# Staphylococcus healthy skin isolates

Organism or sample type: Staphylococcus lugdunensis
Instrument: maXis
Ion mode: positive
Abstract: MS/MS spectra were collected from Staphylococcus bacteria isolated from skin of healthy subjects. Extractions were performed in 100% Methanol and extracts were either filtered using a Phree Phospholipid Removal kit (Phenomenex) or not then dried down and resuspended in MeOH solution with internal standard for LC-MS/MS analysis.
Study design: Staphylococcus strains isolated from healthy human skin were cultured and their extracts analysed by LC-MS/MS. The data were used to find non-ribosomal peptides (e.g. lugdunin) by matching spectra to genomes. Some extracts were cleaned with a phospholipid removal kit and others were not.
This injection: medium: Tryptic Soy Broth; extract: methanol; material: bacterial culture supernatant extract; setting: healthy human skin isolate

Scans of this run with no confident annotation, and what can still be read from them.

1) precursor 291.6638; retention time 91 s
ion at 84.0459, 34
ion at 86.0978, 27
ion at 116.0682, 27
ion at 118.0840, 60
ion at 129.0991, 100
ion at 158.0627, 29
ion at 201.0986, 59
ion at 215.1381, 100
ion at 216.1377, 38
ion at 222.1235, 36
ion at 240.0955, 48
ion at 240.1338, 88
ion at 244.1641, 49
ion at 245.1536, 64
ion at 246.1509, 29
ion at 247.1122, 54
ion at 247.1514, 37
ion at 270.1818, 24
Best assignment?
Small ions: 86.0978 C5H12N+, 84.0459 C4H6NO+. Possible markers: 86.0978 (leucine or isoleucine immonium), 84.0459 (glutamate or glutamine fragment).

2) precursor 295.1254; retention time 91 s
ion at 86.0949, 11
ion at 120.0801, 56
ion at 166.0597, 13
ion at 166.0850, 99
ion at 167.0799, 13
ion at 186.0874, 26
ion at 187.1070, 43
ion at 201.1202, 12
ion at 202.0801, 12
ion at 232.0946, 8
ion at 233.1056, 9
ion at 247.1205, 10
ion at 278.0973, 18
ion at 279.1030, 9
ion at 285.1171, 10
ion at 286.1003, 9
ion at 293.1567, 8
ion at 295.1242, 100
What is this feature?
Ranked ion formulas (unconfirmed): C12H20N2NaO5+ (78% of fragment height); C9H19N4O7+ (70% of fragment height). Mass differences fit NH3 to 278.0973, CH4S to 247.1205, C5H7NO3 to 166.0850. Small ions: 86.0949 C5H12N+.

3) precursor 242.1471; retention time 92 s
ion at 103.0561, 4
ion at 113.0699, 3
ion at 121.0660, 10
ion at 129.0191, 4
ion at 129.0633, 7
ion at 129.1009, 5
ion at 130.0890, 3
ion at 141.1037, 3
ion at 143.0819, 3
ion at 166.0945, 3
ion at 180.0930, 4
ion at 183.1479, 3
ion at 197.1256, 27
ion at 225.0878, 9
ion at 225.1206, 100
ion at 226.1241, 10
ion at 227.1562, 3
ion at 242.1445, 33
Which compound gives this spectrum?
Best ion formula, uncertain: C11H20N3O3+. This scan alone may not settle the call.
Annotated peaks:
  m/z 225.1206 C11H17N2O3+
  m/z 129.1009 C6H13N2O+
  m/z 121.0660 C8H9O+

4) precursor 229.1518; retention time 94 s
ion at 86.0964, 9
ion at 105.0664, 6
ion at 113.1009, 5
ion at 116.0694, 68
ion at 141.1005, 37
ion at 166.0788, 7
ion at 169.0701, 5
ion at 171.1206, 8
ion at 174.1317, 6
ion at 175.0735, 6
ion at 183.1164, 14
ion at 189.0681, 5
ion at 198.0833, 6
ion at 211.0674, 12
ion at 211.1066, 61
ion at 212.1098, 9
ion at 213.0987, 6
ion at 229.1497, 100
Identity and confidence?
Small ions: 116.0694 C5H10NO2+, 86.0964 C5H12N+.

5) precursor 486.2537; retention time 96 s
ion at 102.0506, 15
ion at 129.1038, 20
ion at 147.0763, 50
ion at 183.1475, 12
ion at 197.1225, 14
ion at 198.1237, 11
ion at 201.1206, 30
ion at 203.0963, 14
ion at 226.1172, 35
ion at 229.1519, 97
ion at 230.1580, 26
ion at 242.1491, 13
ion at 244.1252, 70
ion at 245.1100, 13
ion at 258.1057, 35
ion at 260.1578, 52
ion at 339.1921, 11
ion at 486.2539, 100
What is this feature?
Best ion formula, uncertain: C21H36N5O8+. This scan alone may not settle the call.
Annotated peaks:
  m/z 486.2539 C21H36N5O8+ precursor
  m/z 339.1921 C17H27N2O5+
  m/z 260.1578 C11H22N3O4+
  m/z 244.1252 C5H18N5O6+
  m/z 242.1491 C11H20N3O3+
  m/z 229.1519 C11H21N2O3+
  m/z 226.1172 C10H16N3O3+
  m/z 198.1237 C9H16N3O2+
  m/z 197.1225 C5H17N4O4+
  m/z 147.0763 C5H11N2O3+
  m/z 129.1038 C6H13N2O+

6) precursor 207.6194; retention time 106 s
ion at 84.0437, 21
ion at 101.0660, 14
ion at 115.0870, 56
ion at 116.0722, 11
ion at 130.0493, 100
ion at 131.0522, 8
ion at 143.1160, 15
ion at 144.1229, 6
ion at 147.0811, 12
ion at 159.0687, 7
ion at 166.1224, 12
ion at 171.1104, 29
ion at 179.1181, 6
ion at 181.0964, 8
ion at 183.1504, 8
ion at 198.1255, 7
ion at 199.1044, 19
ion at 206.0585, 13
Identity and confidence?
Not annotated.

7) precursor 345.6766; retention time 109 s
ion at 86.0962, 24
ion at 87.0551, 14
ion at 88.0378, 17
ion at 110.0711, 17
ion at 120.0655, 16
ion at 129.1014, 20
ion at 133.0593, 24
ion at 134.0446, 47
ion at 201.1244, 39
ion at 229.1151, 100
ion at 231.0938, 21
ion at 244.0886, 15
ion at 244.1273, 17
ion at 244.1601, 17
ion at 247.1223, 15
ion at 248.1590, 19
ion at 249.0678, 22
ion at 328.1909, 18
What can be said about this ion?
Small ions: 88.0378 C3H6NO2+, 87.0551 C3H7N2O+, 86.0962 C5H12N+. Possible markers: 86.0962 (leucine or isoleucine immonium).

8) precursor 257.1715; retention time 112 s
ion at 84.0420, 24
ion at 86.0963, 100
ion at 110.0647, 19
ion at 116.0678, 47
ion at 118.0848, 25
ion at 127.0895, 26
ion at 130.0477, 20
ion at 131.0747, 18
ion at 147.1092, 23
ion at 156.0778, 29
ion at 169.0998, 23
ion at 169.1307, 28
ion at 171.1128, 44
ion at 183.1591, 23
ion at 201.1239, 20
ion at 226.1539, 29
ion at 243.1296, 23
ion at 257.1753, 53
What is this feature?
Small ions: 86.0963 C5H12N+. Possible markers: 86.0963 (leucine or isoleucine immonium).

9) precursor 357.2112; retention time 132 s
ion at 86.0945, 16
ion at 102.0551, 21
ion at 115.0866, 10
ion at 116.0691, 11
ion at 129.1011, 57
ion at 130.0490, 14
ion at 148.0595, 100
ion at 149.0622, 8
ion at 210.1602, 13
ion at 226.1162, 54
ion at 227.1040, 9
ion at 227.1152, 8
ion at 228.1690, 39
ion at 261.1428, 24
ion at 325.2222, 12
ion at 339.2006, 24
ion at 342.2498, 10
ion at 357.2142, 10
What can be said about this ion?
Ion C16H29N4O5+, likely [M+H]+ of C16H28N4O5; structure open.
Possible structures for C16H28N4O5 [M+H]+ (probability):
  Pro-Gln-Ile, CCC(C)C(NC(=O)C(CCC(N)=O)NC(=O)C1CCCN1)C(=O)O 0.16
  none of these 0.84
Annotated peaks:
  m/z 357.2142 C16H29N4O5+ precursor
  m/z 339.2006 C16H27N4O4+
  m/z 261.1428 C11H21N2O5+
  m/z 228.1690 C11H22N3O2+
  m/z 226.1162 C10H16N3O3+
  m/z 210.1602 C11H20N3O+
  m/z 148.0595 C5H10NO4+
  m/z 130.0490 C5H8NO3+
  m/z 129.1011 C6H13N2O+
  m/z 115.0866 C5H11N2O+
  m/z 102.0551 C4H8NO2+
  m/z 86.0945 C5H12N+

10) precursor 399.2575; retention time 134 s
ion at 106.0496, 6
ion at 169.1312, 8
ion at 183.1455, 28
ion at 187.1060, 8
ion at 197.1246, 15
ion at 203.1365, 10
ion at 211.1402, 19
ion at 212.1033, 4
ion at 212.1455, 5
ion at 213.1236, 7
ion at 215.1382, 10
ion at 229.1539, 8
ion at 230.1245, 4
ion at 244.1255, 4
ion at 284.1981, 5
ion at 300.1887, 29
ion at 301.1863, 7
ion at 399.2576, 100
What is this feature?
Ion C19H35N4O5+, likely [M+H]+ of C19H34N4O5; structure open.
Annotated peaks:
  m/z 399.2576 C19H35N4O5+ precursor
  m/z 301.1863 C13H25N4O4+
  m/z 300.1887 C14H26N3O4+
  m/z 284.1981 C14H26N3O3+
  m/z 229.1539 C11H21N2O3+
  m/z 215.1382 C10H19N2O3+
  m/z 213.1236 C10H17N2O3+
  m/z 212.1033 C9H14N3O3+
  m/z 211.1402 C6H19N4O4+
  m/z 203.1365 C9H19N2O3+
  m/z 197.1246 C5H17N4O4+
  m/z 187.1060 C8H15N2O3+
  m/z 106.0496 C3H8NO3+

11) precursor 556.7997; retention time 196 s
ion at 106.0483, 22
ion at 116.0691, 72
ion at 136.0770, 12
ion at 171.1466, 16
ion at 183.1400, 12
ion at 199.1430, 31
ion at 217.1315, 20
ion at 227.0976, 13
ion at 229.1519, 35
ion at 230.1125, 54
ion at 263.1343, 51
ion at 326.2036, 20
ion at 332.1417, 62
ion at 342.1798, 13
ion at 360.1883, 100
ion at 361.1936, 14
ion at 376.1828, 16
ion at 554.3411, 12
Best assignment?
Small ions: 116.0691 C5H10NO2+, 106.0483 C3H8NO3+.

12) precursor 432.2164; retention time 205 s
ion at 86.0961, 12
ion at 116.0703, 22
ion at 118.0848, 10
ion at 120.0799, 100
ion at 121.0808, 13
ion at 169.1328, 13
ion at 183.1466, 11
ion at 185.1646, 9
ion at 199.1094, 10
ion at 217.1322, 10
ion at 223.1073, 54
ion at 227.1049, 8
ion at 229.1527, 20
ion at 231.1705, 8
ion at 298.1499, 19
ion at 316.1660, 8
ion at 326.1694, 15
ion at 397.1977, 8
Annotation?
Small ions: 118.0848 C5H12NO2+, 116.0703 C5H10NO2+, 86.0961 C5H12N+.

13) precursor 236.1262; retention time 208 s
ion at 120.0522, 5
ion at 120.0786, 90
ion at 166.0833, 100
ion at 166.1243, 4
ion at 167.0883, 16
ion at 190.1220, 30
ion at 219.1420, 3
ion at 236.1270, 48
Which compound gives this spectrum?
Best ion formula, uncertain: C13H18NO3+. Likely class: Carboxylic acids and derivatives.
Possible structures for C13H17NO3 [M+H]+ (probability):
  2-(2-methylpropanoylamino)-3-phenylpropanoic acid, CC(C)C(=O)NC(Cc1ccccc1)C(=O)O 0.29
  Phe-C4:0, CCCC(=O)NC(Cc1ccccc1)C(=O)O 0.16
  none of these 0.55
Annotated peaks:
  m/z 236.1270 C13H18NO3+ precursor
  m/z 190.1220 C12H16NO+

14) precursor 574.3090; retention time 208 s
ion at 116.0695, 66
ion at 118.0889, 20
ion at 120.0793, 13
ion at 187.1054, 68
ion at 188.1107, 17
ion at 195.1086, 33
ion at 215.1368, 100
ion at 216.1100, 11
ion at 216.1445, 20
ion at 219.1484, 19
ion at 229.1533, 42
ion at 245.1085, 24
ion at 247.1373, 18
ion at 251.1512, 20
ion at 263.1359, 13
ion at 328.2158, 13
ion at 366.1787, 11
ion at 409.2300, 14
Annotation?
Small ions: 116.0695 C5H10NO2+.

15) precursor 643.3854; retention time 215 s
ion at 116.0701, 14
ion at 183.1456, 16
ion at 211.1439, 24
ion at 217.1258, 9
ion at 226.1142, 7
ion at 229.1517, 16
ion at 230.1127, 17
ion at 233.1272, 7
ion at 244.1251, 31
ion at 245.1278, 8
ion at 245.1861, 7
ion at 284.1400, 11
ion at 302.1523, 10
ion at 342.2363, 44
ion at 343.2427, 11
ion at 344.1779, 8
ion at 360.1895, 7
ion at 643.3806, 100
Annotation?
Best ion formula, uncertain: C33H51N6O7+. This scan alone may not settle the call.
Annotated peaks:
  m/z 643.3806 C33H51N6O7+ precursor
  m/z 245.1861 C12H25N2O3+
  m/z 244.1251 C5H18N5O6+
  m/z 233.1272 C13H17N2O2+
  m/z 230.1127 C9H16N3O4+
  m/z 229.1517 C11H21N2O3+
  m/z 226.1142 C5H16N5O5+
  m/z 211.1439 C11H19N2O2+
  m/z 116.0701 C5H10NO2+

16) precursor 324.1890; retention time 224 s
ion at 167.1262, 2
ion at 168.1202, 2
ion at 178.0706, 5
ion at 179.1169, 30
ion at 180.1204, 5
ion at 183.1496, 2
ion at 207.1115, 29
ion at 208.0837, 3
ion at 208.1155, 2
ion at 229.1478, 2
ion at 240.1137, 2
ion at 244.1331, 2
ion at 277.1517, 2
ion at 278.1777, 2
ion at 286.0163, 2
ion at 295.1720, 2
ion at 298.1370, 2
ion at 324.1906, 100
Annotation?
Ion C16H26N3O4+, likely [M+H]+ of C16H25N3O4; structure open. This scan alone may not settle the call.
Annotated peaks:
  m/z 324.1906 C16H26N3O4+ precursor
  m/z 277.1517 C15H21N2O3+
  m/z 244.1331 C15H18NO2+
  m/z 240.1137 C14H14N3O+
  m/z 207.1115 C11H15N2O2+
  m/z 183.1496 C10H19N2O+
  m/z 179.1169 C10H15N2O+

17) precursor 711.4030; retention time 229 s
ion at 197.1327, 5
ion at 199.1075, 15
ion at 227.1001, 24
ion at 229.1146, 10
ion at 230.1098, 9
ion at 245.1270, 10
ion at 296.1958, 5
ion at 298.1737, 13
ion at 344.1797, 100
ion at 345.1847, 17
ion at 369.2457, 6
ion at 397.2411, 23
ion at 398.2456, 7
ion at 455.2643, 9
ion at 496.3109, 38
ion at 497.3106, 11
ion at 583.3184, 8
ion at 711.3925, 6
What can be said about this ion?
Not annotated.

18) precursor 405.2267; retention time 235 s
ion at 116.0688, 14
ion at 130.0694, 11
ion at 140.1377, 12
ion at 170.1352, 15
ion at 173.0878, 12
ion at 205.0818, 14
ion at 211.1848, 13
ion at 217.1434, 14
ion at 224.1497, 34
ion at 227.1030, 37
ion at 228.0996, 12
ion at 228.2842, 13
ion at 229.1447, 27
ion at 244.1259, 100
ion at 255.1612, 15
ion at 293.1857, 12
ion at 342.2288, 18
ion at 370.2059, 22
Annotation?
Small ions: 116.0688 C5H10NO2+.

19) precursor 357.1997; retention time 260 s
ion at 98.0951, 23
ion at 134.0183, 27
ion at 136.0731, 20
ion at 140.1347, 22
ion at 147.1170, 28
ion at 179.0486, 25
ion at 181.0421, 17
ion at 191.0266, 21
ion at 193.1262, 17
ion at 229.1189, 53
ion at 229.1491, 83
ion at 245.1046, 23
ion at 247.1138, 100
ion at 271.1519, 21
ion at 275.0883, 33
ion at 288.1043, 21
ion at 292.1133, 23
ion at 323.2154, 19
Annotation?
Mass differences fit H2S to 323.2154. Small ions: 98.0951 C6H12N+.

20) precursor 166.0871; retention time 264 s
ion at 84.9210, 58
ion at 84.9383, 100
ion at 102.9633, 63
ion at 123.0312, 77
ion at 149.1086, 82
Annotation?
Best ion formula, uncertain: C9H12NO2+. Some main peaks are unassigned, so the spectrum may be mixed.

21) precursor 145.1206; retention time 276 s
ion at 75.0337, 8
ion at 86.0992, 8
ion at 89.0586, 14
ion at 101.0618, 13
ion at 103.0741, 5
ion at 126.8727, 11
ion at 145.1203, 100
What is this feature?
Best ion formula, uncertain: C8H17O2+.

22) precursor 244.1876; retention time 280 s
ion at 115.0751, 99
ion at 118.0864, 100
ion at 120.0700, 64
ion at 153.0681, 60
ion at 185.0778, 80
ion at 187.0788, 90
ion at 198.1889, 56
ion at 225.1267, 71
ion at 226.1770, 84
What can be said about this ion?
Best ion formula, uncertain: C13H26NO3+. This scan alone may not settle the call.

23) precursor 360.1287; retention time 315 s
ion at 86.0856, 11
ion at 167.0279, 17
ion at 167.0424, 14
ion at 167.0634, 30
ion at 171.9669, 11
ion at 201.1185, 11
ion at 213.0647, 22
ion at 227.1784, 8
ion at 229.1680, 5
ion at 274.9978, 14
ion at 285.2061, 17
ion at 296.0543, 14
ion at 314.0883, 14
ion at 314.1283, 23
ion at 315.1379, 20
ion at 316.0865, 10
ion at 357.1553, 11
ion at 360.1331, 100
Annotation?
Ion formula C21H18N3O3+; adduct and structure open. This scan alone may not settle the call.

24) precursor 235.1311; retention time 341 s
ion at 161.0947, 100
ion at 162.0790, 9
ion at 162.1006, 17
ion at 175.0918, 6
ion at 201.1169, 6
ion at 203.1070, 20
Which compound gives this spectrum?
Ion C14H19O3+, likely [M+H]+ of C14H18O3; structure open.
Annotated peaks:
  m/z 203.1070 C13H15O2+
  m/z 161.0947 C11H13O+

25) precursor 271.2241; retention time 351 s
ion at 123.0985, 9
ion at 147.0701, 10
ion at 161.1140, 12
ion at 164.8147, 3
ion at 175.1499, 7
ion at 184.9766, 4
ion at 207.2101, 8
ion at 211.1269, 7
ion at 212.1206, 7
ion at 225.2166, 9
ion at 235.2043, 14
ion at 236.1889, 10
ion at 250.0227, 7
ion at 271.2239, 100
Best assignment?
Best ion formula, uncertain: C16H31O3+. This scan alone may not settle the call.
